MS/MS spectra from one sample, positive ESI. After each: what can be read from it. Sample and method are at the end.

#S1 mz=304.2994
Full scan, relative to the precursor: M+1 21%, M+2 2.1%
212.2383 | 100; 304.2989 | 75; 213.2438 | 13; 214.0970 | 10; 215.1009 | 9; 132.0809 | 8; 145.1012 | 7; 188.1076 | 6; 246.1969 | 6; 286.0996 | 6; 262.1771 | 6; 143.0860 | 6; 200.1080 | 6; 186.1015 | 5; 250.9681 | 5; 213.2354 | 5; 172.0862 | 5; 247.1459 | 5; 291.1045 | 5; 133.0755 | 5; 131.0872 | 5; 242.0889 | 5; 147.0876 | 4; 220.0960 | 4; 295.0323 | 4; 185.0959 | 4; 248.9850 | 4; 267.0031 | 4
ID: [M]+ of C21H38N; a weak lead is Benzododecinium, CCCCCCCCCCCC[N+](C)(C)Cc1ccccc1 or something close to it. Class: Benzene and substituted derivatives. Retention 2.5 min. Collision energy 15.
Possible structures for C21H38N [M]+ (probability): Benzododecinium, CCCCCCCCCCCC[N+](C)(C)Cc1ccccc1 0.58; something else 0.42
Annotated peaks: 304.2989: C21H38N+ (precursor); 212.2383: C14H30N+; 145.1012: C11H13+

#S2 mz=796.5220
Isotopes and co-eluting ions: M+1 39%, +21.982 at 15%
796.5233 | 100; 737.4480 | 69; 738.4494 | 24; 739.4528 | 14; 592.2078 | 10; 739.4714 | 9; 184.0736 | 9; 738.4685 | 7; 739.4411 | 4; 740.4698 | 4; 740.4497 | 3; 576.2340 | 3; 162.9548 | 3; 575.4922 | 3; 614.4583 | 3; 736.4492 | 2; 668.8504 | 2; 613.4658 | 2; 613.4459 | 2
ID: Probably PC 34:2, C42H80NO8P, as [M+K]+. Another ion of the same compound would help confirm this. Retention 2.9 min. Collision energy 15.
Annotated peaks: 796.5233: C42H80KNO8P+ (precursor); 739.4528: C38H71KNO8P+•; 737.4480: C39H71KO8P+; 162.9548: C2H5KO4P+

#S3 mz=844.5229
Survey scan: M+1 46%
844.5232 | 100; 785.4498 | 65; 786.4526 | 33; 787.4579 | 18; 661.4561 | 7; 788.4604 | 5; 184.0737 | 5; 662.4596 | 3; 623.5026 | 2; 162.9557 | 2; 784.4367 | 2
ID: Tentatively the lipid PC 38:6 (C46H80NO8P, [M+K]+). Another ion of the same compound would help confirm this. Retention 1.8 min. Collision energy 15.
Annotated peaks: 844.5232: C46H80KNO8P+ (precursor); 787.4579: C42H71KNO8P+•; 786.4526: C42H70KNO8P+; 785.4498: C43H71KO8P+

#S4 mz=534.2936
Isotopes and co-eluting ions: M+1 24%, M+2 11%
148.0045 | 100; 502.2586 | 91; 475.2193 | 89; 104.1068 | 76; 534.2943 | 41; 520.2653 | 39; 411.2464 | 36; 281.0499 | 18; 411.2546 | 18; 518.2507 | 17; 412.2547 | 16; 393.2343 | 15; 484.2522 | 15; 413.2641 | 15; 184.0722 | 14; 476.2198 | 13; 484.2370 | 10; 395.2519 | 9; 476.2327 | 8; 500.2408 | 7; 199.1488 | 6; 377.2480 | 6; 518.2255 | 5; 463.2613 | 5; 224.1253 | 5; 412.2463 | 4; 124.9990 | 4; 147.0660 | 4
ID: Best ion formula, uncertain: C24H50KNO7P+. A better scan would help confirm this. Retention 2.0 min. Collision energy 15.

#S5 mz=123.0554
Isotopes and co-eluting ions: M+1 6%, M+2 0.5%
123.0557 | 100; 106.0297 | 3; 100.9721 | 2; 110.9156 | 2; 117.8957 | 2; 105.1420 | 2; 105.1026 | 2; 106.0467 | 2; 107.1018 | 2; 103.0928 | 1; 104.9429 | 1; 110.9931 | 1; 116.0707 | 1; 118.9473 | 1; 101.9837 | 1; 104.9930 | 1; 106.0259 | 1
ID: Best ion formula, uncertain: C6H7N2O+. A better scan would help confirm this. Retention 1.9 min. Collision energy 15.

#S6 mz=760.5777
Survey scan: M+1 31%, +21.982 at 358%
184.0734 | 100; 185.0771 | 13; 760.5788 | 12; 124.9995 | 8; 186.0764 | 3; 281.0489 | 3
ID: Ion C42H83NO8P+, likely [M+H]+ of C42H82NO8P; structure open. A better scan would help confirm this. Retention 2.7 min. Collision energy 15.
Annotated peaks: 760.5788: C42H83NO8P+ (precursor); 184.0734: C5H15NO4P+; 124.9995: C2H6O4P+

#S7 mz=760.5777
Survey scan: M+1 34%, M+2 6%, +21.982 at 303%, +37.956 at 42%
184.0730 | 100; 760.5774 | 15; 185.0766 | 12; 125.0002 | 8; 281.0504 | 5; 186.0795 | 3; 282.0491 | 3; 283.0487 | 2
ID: Ion C42H83NO8P+, likely [M+H]+ of C42H82NO8P; structure open. A better scan would help confirm this. Retention 2.4 min. Collision energy 15.
Annotated peaks: 760.5774: C42H83NO8P+ (precursor); 184.0730: C5H15NO4P+; 125.0002: C2H6O4P+

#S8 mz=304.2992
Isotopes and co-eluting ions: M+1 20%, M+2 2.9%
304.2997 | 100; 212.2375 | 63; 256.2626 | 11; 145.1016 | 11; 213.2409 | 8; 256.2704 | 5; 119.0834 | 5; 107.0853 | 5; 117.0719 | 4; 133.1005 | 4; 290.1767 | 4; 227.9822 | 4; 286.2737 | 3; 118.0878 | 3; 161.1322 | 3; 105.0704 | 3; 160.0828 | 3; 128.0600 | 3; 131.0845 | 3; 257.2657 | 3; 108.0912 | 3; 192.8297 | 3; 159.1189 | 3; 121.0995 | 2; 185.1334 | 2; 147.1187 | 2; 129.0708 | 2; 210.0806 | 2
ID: [M]+ of C21H38N; a weak lead is Benzododecinium, CCCCCCCCCCCC[N+](C)(C)Cc1ccccc1 or something close to it. Retention 1.6 min. Collision energy 15.
Possible structures for C21H38N [M]+ (probability): Benzododecinium, CCCCCCCCCCCC[N+](C)(C)Cc1ccccc1 0.58; something else 0.42
Annotated peaks: 304.2997: C21H38N+ (precursor); 212.2375: C14H30N+; 161.1322: C12H17+; 145.1016: C11H13+; 133.1005: C10H13+; 131.0845: C10H11+; 107.0853: C8H11+; 105.0704: C8H9+

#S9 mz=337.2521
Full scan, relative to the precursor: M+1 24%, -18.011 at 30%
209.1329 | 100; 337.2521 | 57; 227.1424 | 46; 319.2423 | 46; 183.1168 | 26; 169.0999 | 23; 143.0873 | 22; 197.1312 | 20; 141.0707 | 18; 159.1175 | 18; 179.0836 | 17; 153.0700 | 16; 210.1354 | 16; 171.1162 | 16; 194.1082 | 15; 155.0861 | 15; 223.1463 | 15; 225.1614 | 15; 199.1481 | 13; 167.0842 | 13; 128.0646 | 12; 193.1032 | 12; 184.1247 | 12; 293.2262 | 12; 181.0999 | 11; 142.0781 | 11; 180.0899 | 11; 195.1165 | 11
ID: Best ion formula, uncertain: C24H33O+. A better scan would help confirm this. Retention 3.2 min. Collision energy 15.
Annotated peaks: 337.2521: C24H33O+ (precursor); 319.2423: C24H31+; 293.2262: C22H29+; 227.1424: C16H19O+; 209.1329: C16H17+; 199.1481: C15H19+; 195.1165: C15H15+; 194.1082: C15H14+•; 184.1247: C14H16+•; 183.1168: C14H15+; 171.1162: C13H15+; 159.1175: C12H15+; 155.0861: C12H11+; 153.0700: C12H9+; 142.0781: C11H10+•; 141.0707: C11H9+

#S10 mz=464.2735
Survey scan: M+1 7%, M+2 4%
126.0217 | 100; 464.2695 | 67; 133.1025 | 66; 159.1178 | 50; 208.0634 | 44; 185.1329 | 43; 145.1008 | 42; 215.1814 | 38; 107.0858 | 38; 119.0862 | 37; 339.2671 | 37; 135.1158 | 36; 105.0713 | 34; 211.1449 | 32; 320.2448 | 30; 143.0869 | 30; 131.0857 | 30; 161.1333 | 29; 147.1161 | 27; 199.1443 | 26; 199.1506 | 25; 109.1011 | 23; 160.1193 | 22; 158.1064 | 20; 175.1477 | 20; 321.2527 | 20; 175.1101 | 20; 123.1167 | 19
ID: By mass alone: 161.1333 C12H17+, 159.1178 C12H15+, 145.1008 C11H13+, 133.1025 C10H13+, 131.0857 C10H11+, 123.1167 C9H15+, 119.0862 C9H11+, 109.1011 C8H13+, 107.0858 C8H11+. Retention 2.0 min. Collision energy 15.

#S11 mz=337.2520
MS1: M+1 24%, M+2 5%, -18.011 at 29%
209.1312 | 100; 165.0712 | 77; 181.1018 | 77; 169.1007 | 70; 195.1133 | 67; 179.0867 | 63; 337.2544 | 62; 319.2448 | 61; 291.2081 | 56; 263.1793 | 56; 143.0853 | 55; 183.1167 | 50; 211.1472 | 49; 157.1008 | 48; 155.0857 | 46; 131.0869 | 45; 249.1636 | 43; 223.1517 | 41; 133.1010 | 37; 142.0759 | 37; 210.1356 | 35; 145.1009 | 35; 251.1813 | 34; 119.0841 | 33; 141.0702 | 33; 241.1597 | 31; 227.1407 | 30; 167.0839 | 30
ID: By mass alone: 157.1008 C12H13+, 155.0857 C12H11+, 145.1009 C11H13+, 143.0853 C11H11+, 141.0702 C11H9+, 133.1010 C10H13+. Retention 2.0 min. Collision energy 15.

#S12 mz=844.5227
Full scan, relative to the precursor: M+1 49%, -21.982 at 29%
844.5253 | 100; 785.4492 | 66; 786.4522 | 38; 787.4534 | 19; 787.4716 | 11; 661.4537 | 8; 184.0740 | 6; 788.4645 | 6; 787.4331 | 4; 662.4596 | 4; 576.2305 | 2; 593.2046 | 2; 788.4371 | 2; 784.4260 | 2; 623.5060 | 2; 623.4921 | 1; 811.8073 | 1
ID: Tentatively the lipid PC 38:6 (C46H80NO8P, [M+K]+). Another ion of the same compound would help confirm this. Retention 2.5 min. Collision energy 15.
Annotated peaks: 844.5253: C46H80KNO8P+ (precursor); 788.4645: C42H72KNO8P+; 787.4716: C43H73KO8P+; 787.4534: C42H71KNO8P+•; 786.4522: C42H70KNO8P+; 785.4492: C43H71KO8P+

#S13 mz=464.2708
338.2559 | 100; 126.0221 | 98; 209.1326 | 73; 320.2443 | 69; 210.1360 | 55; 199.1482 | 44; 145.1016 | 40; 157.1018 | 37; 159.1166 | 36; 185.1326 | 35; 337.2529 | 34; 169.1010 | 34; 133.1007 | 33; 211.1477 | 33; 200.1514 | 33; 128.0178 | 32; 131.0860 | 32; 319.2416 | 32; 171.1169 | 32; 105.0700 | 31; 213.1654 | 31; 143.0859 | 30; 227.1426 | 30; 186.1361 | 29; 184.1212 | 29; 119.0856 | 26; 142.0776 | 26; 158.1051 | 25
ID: By mass alone: 171.1169 C13H15+, 169.1010 C13H13+, 159.1166 C12H15+, 157.1018 C12H13+, 145.1016 C11H13+, 143.0859 C11H11+, 133.1007 C10H13+, 131.0860 C10H11+, 119.0856 C9H11+, 105.0700 C8H9+. Retention 2.6 min. Collision energy 15.

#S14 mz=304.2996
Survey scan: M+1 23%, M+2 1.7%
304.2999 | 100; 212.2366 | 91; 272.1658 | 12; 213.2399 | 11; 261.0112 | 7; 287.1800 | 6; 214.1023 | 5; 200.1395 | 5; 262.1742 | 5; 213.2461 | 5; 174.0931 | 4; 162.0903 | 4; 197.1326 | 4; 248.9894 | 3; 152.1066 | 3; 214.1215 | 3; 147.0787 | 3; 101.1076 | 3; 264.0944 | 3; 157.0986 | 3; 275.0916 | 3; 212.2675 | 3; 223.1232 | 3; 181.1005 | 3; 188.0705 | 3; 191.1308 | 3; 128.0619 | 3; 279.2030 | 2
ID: [M]+ of C21H38N; a weak lead is Benzododecinium, CCCCCCCCCCCC[N+](C)(C)Cc1ccccc1 or something close to it. Retention 2.9 min. Collision energy 15.
Possible structures for C21H38N [M]+ (probability): Benzododecinium, CCCCCCCCCCCC[N+](C)(C)Cc1ccccc1 0.58; something else 0.42
Annotated peaks: 304.2999: C21H38N+ (precursor); 212.2366: C14H30N+

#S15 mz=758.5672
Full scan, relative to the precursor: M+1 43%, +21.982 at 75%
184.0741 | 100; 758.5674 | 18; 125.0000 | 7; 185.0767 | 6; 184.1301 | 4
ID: Probably PC 34:2, C42H80NO8P, as [M+H]+. Retention 1.8 min. Collision energy 15.
Annotated peaks: 758.5674: C42H81NO8P+ (precursor); 184.0741: C5H15NO4P+; 125.0000: C2H6O4P+

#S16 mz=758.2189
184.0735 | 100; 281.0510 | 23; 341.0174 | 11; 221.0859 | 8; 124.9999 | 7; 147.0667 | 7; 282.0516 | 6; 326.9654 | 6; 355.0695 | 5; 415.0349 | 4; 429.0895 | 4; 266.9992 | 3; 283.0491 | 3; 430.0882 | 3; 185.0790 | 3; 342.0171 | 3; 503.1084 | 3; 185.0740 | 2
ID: Likely siloxane background ion. A better scan would help confirm this. The spectrum may be mixed. Retention 3.2 min. Collision energy 15.

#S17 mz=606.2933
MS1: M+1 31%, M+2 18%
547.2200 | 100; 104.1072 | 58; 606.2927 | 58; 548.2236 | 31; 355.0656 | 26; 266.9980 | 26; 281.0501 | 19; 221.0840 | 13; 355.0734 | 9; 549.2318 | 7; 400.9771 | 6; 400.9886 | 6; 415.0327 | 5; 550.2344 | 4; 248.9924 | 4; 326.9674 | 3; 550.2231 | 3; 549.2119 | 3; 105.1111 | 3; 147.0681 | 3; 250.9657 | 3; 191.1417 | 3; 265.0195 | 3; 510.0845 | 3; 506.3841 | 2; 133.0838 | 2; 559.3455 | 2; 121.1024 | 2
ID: Probably LPC 22:6, C30H50NO7P, as [M+K]+. Retention 3.2 min. Collision energy 15.
Annotated peaks: 606.2927: C30H50KNO7P+ (precursor); 547.2200: C27H41KO7P+; 355.0734: C14H21KO6P+; 221.0840: C15H11NO+•; 104.1072: C5H14NO+

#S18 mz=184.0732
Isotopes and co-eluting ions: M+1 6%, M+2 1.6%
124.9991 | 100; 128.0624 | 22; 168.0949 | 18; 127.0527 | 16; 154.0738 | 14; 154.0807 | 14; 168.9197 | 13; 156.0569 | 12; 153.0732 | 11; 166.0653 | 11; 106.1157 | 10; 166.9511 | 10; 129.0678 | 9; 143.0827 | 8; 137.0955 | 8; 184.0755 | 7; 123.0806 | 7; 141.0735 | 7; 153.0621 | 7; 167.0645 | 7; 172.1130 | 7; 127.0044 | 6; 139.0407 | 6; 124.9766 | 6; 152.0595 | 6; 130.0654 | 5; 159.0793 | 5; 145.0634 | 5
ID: The ion is C5H15NO4P+. A better scan would help confirm this. Retention 2.0 min. Collision energy 15.

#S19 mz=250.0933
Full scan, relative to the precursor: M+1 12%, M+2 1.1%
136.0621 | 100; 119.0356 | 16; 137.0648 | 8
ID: The ion is C10H12N5O3+. A better scan would help confirm this. Retention 2.2 min. Collision energy 15.
Possible structures (probability): Adenosine, Nc1ncnc2c1ncn2C1OC(CO)C(O)C1O as [M+H-H2O]+ 0.30; Nc1ncnc2c1ncn2C1OC(CO)=CC1O as [M+H]+ 0.06; 5-(6-aminopurin-9-yl)-3-hydroxyoxolane-2-carbaldehyde, Nc1ncnc2c1ncn2C1CC(O)C(C=O)O1 as [M+H]+ 0.04; something else 0.60
Annotated peaks: 136.0621: C5H6N5+; 119.0356: C5H3N4+

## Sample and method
MS platform: Waters SYNAPT G2-S
